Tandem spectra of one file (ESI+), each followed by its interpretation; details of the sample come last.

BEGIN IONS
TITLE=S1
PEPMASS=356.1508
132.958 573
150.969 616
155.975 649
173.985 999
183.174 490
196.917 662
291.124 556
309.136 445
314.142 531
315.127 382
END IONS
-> Likely iron adduct ion: FeC16H30NO4+. RT 26 s.

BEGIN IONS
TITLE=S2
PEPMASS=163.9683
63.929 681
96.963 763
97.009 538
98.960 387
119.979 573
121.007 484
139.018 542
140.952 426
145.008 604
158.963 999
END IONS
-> Losses from the precursor: CO2 to 119.979. RT 26 s.

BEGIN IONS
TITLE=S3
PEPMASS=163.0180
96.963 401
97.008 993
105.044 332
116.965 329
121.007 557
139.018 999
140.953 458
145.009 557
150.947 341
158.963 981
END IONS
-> Losses from the precursor: C2H2O to 121.007. RT 27 s.

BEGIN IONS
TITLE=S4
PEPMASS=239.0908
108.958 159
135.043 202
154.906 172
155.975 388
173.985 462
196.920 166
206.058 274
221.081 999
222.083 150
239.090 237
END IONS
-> C12H15O5+; most likely C12H14O5 as [M+H]+. No structure assigned. RT 29 s.

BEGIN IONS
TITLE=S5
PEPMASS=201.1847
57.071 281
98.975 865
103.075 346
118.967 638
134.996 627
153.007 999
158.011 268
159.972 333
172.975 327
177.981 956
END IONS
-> No confident match or formula. RT 31 s.

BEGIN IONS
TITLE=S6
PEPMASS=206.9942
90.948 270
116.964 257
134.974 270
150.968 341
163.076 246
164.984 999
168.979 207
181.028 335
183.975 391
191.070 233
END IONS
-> Likely inorganic or metal-containing ion. RT 31 s.

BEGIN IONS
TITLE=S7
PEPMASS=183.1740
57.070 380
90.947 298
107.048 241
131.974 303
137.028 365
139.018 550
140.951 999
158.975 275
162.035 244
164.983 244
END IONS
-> Best ion formula, uncertain: C12H23O+. Much of the strong signal is not assigned to this ion. RT 35 s.

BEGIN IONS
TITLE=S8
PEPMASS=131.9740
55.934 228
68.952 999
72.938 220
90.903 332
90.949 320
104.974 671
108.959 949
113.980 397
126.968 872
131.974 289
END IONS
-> Likely inorganic or metal-containing ion. RT 42 s.

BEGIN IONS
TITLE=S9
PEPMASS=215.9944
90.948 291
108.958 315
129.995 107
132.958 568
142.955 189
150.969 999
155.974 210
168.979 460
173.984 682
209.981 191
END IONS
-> Likely inorganic or metal-containing ion. RT 43 s.

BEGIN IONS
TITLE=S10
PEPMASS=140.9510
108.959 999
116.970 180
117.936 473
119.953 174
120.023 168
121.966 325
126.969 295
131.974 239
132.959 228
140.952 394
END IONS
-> Likely inorganic or metal-containing ion. RT 43 s.

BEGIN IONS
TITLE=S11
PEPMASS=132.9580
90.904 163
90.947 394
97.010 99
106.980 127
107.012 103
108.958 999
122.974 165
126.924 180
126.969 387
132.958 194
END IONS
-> Likely inorganic or metal-containing ion. RT 44 s.

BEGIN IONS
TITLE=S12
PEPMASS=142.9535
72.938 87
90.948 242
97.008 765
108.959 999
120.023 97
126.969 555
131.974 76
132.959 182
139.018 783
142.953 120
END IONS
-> Likely iron adduct ion: FeC2H3N2O2+. RT 45 s.

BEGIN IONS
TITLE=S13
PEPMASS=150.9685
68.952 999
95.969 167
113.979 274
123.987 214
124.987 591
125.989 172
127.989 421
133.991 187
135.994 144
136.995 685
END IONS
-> Likely inorganic or metal-containing ion. RT 46 s.

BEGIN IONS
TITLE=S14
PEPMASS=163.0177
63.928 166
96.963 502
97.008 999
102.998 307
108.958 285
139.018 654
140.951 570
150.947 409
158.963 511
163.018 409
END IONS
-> Losses from the precursor: C2H4O2 to 102.998. RT 47 s.

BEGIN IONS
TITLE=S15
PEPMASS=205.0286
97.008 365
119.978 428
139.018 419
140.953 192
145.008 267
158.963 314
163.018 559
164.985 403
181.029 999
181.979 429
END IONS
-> Losses from the precursor: C2H2O to 163.018, C2H4O2 to 145.008. RT 48 s.

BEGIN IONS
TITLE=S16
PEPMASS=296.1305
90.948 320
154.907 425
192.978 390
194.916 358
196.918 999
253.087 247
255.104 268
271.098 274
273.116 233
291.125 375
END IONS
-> Unassigned. RT 49 s.

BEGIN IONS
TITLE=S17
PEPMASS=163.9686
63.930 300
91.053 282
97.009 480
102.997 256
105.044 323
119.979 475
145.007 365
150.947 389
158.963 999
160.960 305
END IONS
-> Losses from the precursor: CO2 to 119.979. RT 56 s.

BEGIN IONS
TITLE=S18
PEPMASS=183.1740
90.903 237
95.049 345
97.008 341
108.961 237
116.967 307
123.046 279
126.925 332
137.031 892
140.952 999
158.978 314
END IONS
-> Best ion formula, uncertain: C12H23O+. This spectrum alone may not be enough to confirm it. Much of the strong signal is not assigned to this ion. RT 56 s.

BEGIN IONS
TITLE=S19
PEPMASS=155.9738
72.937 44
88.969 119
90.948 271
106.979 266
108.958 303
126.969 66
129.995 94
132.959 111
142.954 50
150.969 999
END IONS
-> Likely inorganic or metal-containing ion. RT 57 s.

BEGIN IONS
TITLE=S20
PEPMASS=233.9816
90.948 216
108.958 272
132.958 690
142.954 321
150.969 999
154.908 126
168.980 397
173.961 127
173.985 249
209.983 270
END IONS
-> Likely inorganic or metal-containing ion. RT 58 s.

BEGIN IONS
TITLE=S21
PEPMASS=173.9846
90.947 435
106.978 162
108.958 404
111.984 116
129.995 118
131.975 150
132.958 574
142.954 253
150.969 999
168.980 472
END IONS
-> Likely inorganic or metal-containing ion. RT 58 s.

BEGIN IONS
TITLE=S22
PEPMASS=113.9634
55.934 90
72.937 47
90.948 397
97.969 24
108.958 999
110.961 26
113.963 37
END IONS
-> Likely inorganic or metal-containing ion. RT 59 s.

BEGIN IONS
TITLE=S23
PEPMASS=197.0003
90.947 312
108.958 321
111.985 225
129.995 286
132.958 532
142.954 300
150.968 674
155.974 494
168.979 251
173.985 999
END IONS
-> Likely inorganic or metal-containing ion. RT 59 s.

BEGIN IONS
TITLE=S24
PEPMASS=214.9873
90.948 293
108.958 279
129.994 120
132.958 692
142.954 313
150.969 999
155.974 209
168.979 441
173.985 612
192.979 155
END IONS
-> Likely inorganic or metal-containing ion. RT 62 s.

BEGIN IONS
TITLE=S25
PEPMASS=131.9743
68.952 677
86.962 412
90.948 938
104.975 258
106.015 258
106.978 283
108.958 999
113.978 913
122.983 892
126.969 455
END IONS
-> Likely inorganic or metal-containing ion. RT 63 s.

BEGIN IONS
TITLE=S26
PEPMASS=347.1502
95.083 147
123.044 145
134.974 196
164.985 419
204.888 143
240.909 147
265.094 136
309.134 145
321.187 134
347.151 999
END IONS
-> Fragments with one fitting formula: 123.044 C7H7O2+. RT 66 s.

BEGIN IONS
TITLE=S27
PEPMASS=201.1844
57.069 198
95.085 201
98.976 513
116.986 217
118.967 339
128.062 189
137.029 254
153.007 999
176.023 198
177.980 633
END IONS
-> Not annotated. RT 67 s.

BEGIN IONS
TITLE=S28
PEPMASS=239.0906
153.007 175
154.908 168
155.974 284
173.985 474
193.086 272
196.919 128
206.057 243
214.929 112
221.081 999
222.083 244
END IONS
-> C12H15O5+; most likely C12H14O5 as [M+H]+. No structure assigned. Much of the strong signal is not assigned to this ion. RT 67 s.

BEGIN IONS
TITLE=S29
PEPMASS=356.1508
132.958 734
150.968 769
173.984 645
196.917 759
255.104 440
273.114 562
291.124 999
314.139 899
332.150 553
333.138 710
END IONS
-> Likely iron adduct ion: FeC16H30NO4+. RT 69 s.

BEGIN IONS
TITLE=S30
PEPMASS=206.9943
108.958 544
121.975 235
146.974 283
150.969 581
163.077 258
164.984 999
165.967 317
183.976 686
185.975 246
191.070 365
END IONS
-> Likely inorganic or metal-containing ion. RT 70 s.

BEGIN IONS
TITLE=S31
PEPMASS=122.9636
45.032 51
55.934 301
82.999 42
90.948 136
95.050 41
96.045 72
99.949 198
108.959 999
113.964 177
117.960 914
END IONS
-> Likely inorganic or metal-containing ion. RT 73 s.

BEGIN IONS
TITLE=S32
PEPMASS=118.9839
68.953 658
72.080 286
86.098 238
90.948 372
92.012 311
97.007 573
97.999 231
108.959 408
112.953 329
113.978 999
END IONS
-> No annotation. RT 77 s.

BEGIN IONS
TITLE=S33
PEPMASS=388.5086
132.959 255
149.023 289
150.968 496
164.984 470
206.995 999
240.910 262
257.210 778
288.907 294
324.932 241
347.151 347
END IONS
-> No annotation. RT 79 s.

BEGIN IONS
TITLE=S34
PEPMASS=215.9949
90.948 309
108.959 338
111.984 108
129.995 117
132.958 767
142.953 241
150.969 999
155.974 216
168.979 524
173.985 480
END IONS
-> Likely inorganic or metal-containing ion. RT 82 s.

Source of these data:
Source: Stereospermum acuminatissimum
Study design: Dereplication of iridoid-type compounds in an extract of Stereospermum acuminatissimum using GNPS molecular networking.
Title: extraction of irridoids from stereospermum genus.
